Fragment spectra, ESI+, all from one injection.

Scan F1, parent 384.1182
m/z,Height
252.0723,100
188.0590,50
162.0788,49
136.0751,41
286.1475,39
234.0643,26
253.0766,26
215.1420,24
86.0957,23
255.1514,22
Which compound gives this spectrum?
By mass alone: 86.0957 C5H12N+. No formula scored well. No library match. RT = 1.9 min

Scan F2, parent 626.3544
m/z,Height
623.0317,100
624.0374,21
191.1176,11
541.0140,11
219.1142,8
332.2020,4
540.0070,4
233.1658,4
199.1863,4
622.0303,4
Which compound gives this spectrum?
Ion C33H48N5O7+, likely [M+H]+ of C33H47N5O7; structure open. Much of the strong signal is not assigned to this ion. RT = 3.1 min

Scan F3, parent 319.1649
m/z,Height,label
120.0808,100,C8H10N+
166.0869,37,C9H12NO2+
232.9186,21,
201.1651,17,C15H21+
231.1127,17,C13H15N2O2+
184.0739,14,C9H12O4+•
186.0888,14,
149.0496,13,
239.0581,13,
134.9851,13,
What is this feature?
Ion formula probably C17H23N2O4+. Estimated probability 0.55. RT = 3.7 min

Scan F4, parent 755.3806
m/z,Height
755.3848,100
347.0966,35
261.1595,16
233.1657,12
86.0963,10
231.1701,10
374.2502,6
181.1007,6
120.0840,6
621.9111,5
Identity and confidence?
By mass alone: 86.0963 C5H12N+. No formula scored well. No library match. RT = 3.8 min

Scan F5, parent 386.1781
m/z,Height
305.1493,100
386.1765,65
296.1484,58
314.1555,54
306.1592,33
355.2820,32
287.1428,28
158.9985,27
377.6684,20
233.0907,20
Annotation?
No formula scored well. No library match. RT = 3.8 min

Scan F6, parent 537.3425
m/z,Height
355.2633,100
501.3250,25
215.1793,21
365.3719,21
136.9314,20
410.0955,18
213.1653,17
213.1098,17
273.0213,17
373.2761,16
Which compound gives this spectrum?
The ion is C30H49O8+. Much of the strong signal is not assigned to this ion. RT = 4.5 min

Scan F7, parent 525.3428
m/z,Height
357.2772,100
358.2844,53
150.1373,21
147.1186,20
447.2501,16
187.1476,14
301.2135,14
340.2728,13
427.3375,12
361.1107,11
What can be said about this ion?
The ion is C29H49O8+. RT = 5.3 min

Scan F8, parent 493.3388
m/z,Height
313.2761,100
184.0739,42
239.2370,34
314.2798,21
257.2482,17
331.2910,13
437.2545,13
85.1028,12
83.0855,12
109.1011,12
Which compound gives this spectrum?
Mass differences fit C6H12O6 to 313.2761. By mass alone: 109.1011 C8H13+, 83.0855 C6H11+. No formula scored well. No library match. RT = 6.4 min

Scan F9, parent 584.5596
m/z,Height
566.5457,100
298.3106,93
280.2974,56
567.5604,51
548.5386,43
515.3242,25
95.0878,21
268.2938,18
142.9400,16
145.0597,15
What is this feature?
The ion is C36H74NO4+. RT = 6.5 min

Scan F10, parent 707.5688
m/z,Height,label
566.5511,100,C36H72NO3+
567.5555,35,
340.3192,27,
184.0719,16,
568.5527,12,
408.9978,6,
548.5577,6,
338.1479,5,
125.1324,5,C9H17+
182.1660,5,
Which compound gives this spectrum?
The ion is C38H80N2O7P+. This scan alone may not settle the call. Estimated probability 0.92. RT = 6.5 min

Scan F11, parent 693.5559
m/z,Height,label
552.5346,100,C35H70NO3+
553.5366,41,
184.0705,38,
534.5215,17,
429.2987,16,C20H46O7P+
226.9526,13,
258.1124,11,
84.0423,10,
363.1740,10,
101.0572,10,
Annotation?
Ion formula probably C37H78N2O7P+. Estimated probability 0.67. RT = 6.6 min

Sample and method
Source: Bifidobacterium adolescentis
MS platform: maXis
Preparation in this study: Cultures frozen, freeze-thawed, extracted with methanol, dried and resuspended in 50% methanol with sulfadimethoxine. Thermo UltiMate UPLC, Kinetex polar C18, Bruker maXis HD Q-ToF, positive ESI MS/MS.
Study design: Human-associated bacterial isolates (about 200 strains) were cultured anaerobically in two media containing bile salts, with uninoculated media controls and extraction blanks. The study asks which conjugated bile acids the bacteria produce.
Sample: medium: fecal culture medium with bile salts; material: bacterial culture; time: 72 h anaerobic incubation; extract: methanol; method: polar C18 reverse phase, positive ESI, maXis Q-ToF; strain: Bifidobacterium adolescentis L2_32
Data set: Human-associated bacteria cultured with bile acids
